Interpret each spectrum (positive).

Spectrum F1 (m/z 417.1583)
117.0098 4
147.0205 6 C5H8O3P+
147.1167 9 C11H15+
165.0309 4
189.1637 2 C14H21+
210.9917 2 C5H9O5P2+
215.1429 3 C15H19O+
223.0516 3 C11H12O3P+
229.0023 15 C5H11O6P2+
279.1141 3 C15H20O3P+
305.0335 4 C11H15O6P2+
361.0961 11 C15H23O6P2+
361.1926 2
417.1584 100 C19H31O6P2+ (precursor)
Best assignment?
Likely formula C19H30O6P2 ([M+H]+, ion C19H31O6P2+). Confidence 0.81. Eluted at 12.5 min.
Ranked candidates for C19H30O6P2 [M+H]+: CC(C)(C)c1ccc(OP2OCC3(COP(O)OC3)CO2)c(C(C)(C)C)c1, p=55%; something else, p=45%

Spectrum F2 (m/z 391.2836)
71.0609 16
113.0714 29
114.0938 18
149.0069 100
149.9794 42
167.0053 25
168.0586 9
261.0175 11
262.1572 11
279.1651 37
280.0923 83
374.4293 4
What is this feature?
Tentative composition C24H39O4+. This scan alone may not settle the call. Some main peaks are unassigned, so the spectrum may be mixed. Eluted at 12.6 min.

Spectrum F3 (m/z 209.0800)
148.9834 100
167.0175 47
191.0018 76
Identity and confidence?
Tentative composition C11H13O4+. Some main peaks are unassigned, so the spectrum may be mixed. Eluted at 12.8 min.

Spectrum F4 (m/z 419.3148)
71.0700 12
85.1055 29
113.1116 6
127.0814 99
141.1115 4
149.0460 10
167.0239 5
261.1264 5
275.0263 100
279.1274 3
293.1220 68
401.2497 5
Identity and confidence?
Composition C26H43O4+; not identified further. This scan alone may not settle the call. Some main peaks are unassigned, so the spectrum may be mixed. Eluted at 12.8 min.

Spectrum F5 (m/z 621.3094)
117.0098 18
271.2055 2 C19H27O+
279.1142 3 C15H20O3P+
321.0284 4 C11H15O7P2+
363.1717 5 C20H28O4P+
377.0911 12 C15H23O7P2+
433.1538 3 C19H31O7P2+
453.1225 5 C21H27O7P2+
479.1741 4 C24H33O6P2+
509.1851 17 C25H35O7P2+
535.2371 8 C28H41O6P2+
565.2476 18 C29H43O7P2+
591.3002 4 C32H49O6P2+
621.3093 100 C33H51O7P2+ (precursor)
Identity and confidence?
Likely formula C33H50O7P2 ([M+H]+, ion C33H51O7P2+). This scan alone may not settle the call. Confidence 0.86. Eluted at 12.8 min.
Ranked candidates for C33H50O7P2 [M+H]+: CC(C)(C)c1ccc(OP2OCC3(CO2)COP(=O)(Oc2ccc(C(C)(C)C)cc2C(C)(C)C)OC3)c(C(C)(C)C)c1, p=29%; CC(C)(C)c1ccc(OP2(=O)OCC3(CO2)COP(=O)(c2ccc(C(C)(C)C)cc2C(C)(C)C)OC3)c(C(C)(C)C)c1 (in silico), p=3%; something else, p=68%

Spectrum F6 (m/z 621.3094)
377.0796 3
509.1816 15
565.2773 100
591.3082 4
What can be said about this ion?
Composition C33H51O7P2+; not identified further. This scan alone may not settle the call. Some main peaks are unassigned, so the spectrum may be mixed. Eluted at 12.8 min.

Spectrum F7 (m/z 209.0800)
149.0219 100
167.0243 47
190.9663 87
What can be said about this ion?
Composition C11H13O4+; not identified further. This scan alone may not settle the call. Some main peaks are unassigned, so the spectrum may be mixed. Eluted at 13.0 min.

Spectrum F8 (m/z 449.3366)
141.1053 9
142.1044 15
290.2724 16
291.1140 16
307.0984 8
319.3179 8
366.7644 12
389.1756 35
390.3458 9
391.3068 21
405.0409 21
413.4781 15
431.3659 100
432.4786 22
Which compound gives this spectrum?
Tentative composition C26H45N2O4+. This scan alone may not settle the call. Some main peaks are unassigned, so the spectrum may be mixed. Eluted at 13.0 min.

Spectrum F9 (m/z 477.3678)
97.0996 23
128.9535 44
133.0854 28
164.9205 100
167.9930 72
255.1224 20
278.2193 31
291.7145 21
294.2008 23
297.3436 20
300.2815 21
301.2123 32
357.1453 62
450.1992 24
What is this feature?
Tentative composition C28H49N2O4+. This scan alone may not settle the call. Eluted at 13.0 min.

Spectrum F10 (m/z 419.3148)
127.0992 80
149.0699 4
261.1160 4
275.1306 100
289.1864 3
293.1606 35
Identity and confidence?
Composition C26H43O4+; not identified further. This scan alone may not settle the call. Some main peaks are unassigned, so the spectrum may be mixed. Eluted at 13.1 min.

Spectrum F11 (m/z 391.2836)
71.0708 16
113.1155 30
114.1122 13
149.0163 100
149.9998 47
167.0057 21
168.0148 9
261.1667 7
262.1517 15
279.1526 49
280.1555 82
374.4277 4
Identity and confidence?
Tentative composition C24H39O4+. This scan alone may not settle the call. Some main peaks are unassigned, so the spectrum may be mixed. Eluted at 13.1 min.

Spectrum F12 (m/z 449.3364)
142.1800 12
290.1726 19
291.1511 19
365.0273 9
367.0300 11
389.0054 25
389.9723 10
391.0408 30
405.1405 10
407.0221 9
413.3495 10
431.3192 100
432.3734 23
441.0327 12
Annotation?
Tentative composition C26H45N2O4+. This scan alone may not settle the call. Eluted at 13.2 min.

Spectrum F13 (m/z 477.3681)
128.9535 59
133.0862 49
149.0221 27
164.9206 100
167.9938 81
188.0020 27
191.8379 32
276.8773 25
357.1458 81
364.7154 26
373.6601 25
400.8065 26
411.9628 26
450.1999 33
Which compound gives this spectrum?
Tentative composition C28H49N2O4+. This scan alone may not settle the call. Eluted at 13.2 min.

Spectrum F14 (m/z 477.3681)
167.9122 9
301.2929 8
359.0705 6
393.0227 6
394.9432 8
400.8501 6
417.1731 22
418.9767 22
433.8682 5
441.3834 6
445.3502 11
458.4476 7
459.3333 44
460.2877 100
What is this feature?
Tentative composition C28H49N2O4+. This scan alone may not settle the call. Some main peaks are unassigned, so the spectrum may be mixed. Eluted at 13.2 min.

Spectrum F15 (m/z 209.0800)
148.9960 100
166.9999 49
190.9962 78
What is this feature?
Tentative composition C11H13O4+. This scan alone may not settle the call. Some main peaks are unassigned, so the spectrum may be mixed. Eluted at 13.4 min.

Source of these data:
Species: Homo sapiens
Acquired on: LTQ Velos ETD
Study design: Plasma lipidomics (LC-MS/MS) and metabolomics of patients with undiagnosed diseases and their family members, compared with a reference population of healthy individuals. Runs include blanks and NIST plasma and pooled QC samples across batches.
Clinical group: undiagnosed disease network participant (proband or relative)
Method: LC-MS/MS lipidomics, positive mode
Material: blood plasma
Title: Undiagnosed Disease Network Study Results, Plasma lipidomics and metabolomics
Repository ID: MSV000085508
